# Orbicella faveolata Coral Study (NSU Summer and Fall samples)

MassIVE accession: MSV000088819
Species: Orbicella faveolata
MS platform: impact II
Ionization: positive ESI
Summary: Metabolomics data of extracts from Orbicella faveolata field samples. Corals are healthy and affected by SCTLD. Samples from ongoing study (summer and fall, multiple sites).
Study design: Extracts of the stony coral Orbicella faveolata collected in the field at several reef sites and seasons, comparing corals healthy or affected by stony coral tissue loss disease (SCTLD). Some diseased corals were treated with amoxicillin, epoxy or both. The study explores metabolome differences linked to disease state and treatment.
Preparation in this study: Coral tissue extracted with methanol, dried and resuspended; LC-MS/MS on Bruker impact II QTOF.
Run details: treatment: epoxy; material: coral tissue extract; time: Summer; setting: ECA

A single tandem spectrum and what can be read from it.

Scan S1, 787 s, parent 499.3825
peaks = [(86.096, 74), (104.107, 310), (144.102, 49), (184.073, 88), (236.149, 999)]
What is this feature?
By mass alone: 104.107 C5H14NO+, 86.096 C5H12N+. Possible markers: 104.107 (choline).
